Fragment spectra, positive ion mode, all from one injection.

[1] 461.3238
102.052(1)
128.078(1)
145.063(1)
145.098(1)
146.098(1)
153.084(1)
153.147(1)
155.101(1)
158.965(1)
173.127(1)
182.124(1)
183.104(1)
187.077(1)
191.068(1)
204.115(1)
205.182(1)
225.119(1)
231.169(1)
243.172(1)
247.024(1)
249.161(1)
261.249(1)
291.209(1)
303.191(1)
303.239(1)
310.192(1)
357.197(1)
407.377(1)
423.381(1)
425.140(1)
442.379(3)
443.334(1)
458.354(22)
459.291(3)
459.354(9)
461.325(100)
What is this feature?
Tentative composition C28H45O5+. A better scan would help confirm this. Retention 316 s.

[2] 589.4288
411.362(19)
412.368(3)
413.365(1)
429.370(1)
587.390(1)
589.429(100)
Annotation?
Tentatively CCCCCCCCCCCCCCOCCOCCOCCOCCOCCOCCOCCOCCO or a related isomer (C30H62O9, [M+Na]+). Another ion of the same compound would help confirm this. Estimated probability 0.52. Retention 317 s.

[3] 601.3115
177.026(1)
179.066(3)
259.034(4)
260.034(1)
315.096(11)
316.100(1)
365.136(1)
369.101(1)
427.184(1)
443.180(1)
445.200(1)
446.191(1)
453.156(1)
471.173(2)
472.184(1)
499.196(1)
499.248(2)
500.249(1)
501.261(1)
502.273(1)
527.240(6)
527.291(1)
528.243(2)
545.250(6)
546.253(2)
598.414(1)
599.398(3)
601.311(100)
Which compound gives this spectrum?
C28H51NaO10P+; most likely C28H51O10P as [M+Na]+. No structure assigned. Estimated probability 0.83. Retention 317 s.
Peaks:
  m/z 601.311 C28H51NaO10P+ precursor
  m/z 545.250 C24H43NaO10P+ (C4H8 lost)
  m/z 527.240 C24H41NaO9P+ (C4H10O lost)
  m/z 471.173 C20H33NaO9P+
  m/z 443.180 C19H33NaO8P+
  m/z 427.184 C19H33NaO7P+
  m/z 365.136 C15H26O8P+
  m/z 179.066 C8H12NaO3+
  m/z 177.026 C4H11NaO4P+

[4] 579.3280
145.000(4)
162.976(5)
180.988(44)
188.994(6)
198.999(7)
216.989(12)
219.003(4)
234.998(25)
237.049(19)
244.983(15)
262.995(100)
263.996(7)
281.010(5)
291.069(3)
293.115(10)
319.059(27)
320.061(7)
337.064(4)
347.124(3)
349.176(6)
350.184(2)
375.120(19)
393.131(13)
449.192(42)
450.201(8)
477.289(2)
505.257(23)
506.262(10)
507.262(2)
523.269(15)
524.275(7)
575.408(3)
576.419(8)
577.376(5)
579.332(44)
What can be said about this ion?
Tentative composition C28H52O10P+. Estimated probability 0.67. Retention 317 s.
Peaks:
  m/z 579.332 C28H52O10P+ precursor
  m/z 523.269 C24H44O10P+ (C4H8 lost)
  m/z 505.257 C24H42O9P+ (C4H10O lost)
  m/z 449.192 C20H34O9P+
  m/z 393.131 C16H26O9P+
  m/z 349.176 C16H30O6P+
  m/z 244.983 C8H6O7P+
  m/z 237.049 C8H14O6P+
  m/z 234.998 C7H8O7P+
  m/z 219.003 C7H8O6P+
  m/z 216.989 C7H6O6P+
  m/z 198.999 C4H8O7P+
  m/z 188.994 C6H6O5P+
  m/z 180.988 C4H6O6P+

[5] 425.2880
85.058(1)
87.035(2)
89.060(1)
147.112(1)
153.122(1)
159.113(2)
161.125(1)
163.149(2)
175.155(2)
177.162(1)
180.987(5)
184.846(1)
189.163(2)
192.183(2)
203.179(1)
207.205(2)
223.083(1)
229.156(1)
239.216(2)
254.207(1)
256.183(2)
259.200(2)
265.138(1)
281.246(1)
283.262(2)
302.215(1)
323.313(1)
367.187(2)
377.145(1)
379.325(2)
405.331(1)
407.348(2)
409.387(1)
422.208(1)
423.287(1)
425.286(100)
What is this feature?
Fragments with one fitting formula: 163.149 C12H19+, 89.060 C4H9O2+. Commonly read as 89.060 (polyethylene glycol unit), though other structures fit. Retention 319 s.

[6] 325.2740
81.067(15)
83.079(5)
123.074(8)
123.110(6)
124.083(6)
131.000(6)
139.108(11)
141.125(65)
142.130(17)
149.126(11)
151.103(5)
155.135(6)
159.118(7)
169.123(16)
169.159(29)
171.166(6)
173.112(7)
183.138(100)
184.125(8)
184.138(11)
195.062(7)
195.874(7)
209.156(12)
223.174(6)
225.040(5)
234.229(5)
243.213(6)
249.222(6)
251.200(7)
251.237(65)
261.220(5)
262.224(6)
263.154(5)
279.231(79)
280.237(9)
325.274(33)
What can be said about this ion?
C20H37O3+; most likely C20H36O3 as [M+H]+. No structure assigned. Estimated probability 0.86. Retention 322 s.
Peaks:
  m/z 325.274 C20H37O3+ precursor
  m/z 279.231 C18H31O2+ (C2H6O lost)
  m/z 261.220 C18H29O+ (C2H8O2 lost)
  m/z 251.237 C17H31O+ (C3H6O2 lost)
  m/z 251.200 C16H27O2+ (C4H10O lost)
  m/z 249.222 C17H29O+ (C3H8O2 lost)
  m/z 183.138 C11H19O2+
  m/z 169.159 C11H21O+
  m/z 169.123 C10H17O2+
  m/z 141.125 C9H17O+

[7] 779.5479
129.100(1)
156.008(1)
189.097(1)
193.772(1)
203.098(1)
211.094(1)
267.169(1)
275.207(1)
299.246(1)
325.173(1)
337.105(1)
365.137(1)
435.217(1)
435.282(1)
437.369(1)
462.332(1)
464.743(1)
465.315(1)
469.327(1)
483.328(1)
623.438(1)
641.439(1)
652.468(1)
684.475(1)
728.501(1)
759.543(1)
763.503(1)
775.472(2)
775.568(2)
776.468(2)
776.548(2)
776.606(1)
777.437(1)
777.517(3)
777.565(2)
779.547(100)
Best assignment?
Losses from the precursor: HF to 759.543. Retention 324 s.

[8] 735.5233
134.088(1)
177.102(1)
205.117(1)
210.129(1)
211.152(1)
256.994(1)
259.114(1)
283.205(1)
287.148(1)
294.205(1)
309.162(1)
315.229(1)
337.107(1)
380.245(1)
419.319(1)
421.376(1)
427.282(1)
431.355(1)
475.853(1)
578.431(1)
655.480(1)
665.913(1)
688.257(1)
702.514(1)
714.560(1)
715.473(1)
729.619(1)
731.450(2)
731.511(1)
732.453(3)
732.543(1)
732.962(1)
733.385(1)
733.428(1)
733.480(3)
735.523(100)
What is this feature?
Tentative composition C37H76NaO12+. Another ion of the same compound would help confirm this. Retention 325 s.

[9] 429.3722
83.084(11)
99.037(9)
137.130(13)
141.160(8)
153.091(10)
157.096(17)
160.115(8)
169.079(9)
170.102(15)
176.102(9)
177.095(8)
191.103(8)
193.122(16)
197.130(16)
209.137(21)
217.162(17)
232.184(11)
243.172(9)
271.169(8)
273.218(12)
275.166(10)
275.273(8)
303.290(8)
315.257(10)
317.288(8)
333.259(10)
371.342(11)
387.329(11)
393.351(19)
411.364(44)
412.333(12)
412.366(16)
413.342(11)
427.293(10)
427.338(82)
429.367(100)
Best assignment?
Tentative composition C29H49O2+. Retention 325 s.

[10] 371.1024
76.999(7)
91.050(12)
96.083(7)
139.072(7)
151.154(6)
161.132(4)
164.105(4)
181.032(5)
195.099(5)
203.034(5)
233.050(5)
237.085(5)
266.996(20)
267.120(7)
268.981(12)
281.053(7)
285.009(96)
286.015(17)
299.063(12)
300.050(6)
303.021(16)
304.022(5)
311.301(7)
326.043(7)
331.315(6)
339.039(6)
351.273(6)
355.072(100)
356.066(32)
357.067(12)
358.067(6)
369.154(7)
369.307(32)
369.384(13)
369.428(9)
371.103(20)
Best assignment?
Reads as siloxane background ion. Estimated probability 0.95. Retention 326 s.

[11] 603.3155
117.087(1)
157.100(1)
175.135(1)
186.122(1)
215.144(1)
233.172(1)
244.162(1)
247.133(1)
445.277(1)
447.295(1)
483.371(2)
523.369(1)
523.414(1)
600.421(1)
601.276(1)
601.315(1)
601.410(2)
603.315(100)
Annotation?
Tentative composition C28H51NaO10P+. The selected precursor is its M+2 isotope peak. Retention 326 s.

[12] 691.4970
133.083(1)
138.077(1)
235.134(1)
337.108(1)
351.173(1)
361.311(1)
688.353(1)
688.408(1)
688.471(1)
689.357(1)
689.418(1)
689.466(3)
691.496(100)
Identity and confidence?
Tentative composition C35H72NaO11+. Another ion of the same compound would help confirm this. Retention 327 s.

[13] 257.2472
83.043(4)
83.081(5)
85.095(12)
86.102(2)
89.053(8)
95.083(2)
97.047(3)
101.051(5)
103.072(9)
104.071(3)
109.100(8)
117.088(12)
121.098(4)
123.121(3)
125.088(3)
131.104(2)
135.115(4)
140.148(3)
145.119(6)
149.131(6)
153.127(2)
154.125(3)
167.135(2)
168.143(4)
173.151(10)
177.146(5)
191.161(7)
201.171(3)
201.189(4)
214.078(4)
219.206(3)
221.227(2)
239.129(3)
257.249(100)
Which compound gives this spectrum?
C16H33O2+; most likely C16H32O2 as [M+H]+. No structure assigned. Retention 327 s.

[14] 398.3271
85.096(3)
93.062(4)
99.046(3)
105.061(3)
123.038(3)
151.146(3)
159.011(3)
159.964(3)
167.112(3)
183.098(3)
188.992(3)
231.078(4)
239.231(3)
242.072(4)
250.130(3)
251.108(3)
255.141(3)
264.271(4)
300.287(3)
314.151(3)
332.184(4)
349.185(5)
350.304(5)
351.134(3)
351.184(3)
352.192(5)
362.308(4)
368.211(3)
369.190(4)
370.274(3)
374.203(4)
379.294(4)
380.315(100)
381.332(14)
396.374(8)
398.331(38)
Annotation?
Tentative composition C23H44NO4+. Estimated probability 0.62. Retention 327 s.
Peaks:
  m/z 380.315 C23H42NO3+ (H2O lost)
  m/z 350.304 C22H40NO2+ (CH4O2 lost)

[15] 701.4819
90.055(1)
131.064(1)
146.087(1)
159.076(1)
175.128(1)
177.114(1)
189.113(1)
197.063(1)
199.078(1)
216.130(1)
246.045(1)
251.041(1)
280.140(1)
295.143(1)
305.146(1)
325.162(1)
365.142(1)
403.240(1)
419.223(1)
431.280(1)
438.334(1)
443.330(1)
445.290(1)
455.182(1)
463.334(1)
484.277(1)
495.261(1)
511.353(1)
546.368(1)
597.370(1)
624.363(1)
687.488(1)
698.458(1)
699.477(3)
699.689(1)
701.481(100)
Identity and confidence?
Tentative composition C36H70NaO11+. A better scan would help confirm this. Retention 328 s.

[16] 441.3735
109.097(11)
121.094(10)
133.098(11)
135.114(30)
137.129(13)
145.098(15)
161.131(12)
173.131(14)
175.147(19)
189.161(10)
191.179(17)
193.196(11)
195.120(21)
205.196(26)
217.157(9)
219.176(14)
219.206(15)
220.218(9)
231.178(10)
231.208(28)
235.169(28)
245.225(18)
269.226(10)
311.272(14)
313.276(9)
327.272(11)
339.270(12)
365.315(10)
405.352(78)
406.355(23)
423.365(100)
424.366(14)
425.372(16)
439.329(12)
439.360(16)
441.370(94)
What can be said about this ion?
C30H49O2+; most likely C30H48O2 as [M+H]+. No structure assigned. Retention 330 s.

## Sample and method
Organism or sample type: Homo sapiens
Instrument: maXis
Clinical group: healthy
Material: skin
Dataset: DrugMetabolism
